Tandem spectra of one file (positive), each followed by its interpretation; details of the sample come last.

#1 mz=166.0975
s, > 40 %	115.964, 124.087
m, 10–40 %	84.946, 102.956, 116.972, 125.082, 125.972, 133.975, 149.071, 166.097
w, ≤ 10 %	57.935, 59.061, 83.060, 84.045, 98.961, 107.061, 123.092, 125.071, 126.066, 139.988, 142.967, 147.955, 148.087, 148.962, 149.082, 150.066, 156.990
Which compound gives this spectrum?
Ion formula C8H12N3O+; adduct and structure open. This scan alone may not settle the call. Some main peaks are unassigned, so the spectrum may be mixed. Observed at 9.5 min.

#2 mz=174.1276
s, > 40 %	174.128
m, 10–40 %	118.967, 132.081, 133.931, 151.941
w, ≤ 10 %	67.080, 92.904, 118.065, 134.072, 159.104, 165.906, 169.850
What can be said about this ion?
Ion formula C12H16N+; adduct and structure open. This scan alone may not settle the call. Observed at 9.5 min.

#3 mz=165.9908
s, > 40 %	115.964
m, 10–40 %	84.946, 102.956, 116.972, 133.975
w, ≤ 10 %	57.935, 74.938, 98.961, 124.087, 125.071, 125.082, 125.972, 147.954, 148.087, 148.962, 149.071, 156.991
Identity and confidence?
Likely inorganic or metal-containing ion. Confidence 0.80. Observed at 9.6 min.

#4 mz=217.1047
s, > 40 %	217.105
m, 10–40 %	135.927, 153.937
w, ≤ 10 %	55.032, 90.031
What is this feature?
Likely inorganic or metal-containing ion. This scan alone may not settle the call. Confidence 0.78. Observed at 9.6 min.

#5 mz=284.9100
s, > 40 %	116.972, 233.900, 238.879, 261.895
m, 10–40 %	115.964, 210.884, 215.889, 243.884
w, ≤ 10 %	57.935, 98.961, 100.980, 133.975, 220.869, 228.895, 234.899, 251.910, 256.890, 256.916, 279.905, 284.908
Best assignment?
Likely inorganic or metal-containing ion. Confidence 0.80. Observed at 9.7 min.

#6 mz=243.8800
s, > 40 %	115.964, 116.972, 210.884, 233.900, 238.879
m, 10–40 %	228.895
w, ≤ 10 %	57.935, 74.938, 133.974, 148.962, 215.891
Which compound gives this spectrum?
Likely inorganic or metal-containing ion. Confidence 0.80. Observed at 9.6 min.

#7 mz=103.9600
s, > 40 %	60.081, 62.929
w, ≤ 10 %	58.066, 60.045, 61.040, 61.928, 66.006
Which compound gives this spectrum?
Likely inorganic or metal-containing ion. This scan alone may not settle the call. Confidence 0.78. Observed at 9.5 min.

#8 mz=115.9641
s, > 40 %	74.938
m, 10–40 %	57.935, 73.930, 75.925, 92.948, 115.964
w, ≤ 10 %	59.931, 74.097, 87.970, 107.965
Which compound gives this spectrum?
Likely inorganic or metal-containing ion. Confidence 0.80. Observed at 9.6 min.

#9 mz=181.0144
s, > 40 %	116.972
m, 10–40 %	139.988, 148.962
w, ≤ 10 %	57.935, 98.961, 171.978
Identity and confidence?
Likely inorganic or metal-containing ion. Confidence 0.80. Observed at 9.6 min.

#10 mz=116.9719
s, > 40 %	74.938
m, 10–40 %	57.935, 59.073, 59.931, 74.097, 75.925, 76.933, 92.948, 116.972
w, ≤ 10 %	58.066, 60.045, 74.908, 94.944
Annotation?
Likely inorganic or metal-containing ion. Confidence 0.80. Observed at 9.5 min.

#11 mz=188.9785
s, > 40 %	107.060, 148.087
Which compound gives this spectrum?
Likely inorganic or metal-containing ion. This scan alone may not settle the call. Confidence 0.70. Observed at 9.5 min.

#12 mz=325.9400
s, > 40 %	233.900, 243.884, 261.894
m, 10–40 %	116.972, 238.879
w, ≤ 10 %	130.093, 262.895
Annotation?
Likely inorganic or metal-containing ion. Confidence 0.80. Observed at 9.5 min.

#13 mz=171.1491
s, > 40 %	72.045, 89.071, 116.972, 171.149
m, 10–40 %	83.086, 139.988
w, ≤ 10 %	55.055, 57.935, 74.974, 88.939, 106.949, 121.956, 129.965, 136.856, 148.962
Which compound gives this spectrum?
[M+H]+ of C9H18N2O; best candidate, uncertain: 3-Cyclohexyl-1,1-dimethylurea, CN(C)C(=O)NC1CCCCC1. Confidence 0.56. Observed at 9.6 min.
Annotated peaks: 171.149 precursor; 89.071 C3H9N2O+; 83.086 C6H11+; 72.045 C3H6NO+
Possible structures for C9H18N2O [M+H]+ (probability): 3-Cyclohexyl-1,1-dimethylurea, CN(C)C(=O)NC1CCCCC1 (56%); other (44%)

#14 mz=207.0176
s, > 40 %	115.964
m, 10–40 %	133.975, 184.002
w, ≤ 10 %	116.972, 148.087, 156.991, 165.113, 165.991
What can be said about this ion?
Likely inorganic or metal-containing ion. This scan alone may not settle the call. Confidence 0.78. Observed at 9.6 min.

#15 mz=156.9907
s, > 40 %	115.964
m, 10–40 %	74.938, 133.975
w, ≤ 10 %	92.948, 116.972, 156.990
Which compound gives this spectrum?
Likely inorganic or metal-containing ion. Confidence 0.80. Observed at 9.5 min.

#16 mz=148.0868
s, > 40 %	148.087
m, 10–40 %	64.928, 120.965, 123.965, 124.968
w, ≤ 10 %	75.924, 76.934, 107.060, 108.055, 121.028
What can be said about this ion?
C8H10N3+; most likely C8H9N3 as [M+H]+. No structure assigned. Observed at 9.5 min.

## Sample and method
Source: Mus musculus
MS platform: Q Exactive
Preparation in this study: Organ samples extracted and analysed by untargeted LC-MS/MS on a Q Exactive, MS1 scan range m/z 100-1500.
Sex: female
Material: spleen
Title: ABX 3D Mouse Plates 22-28
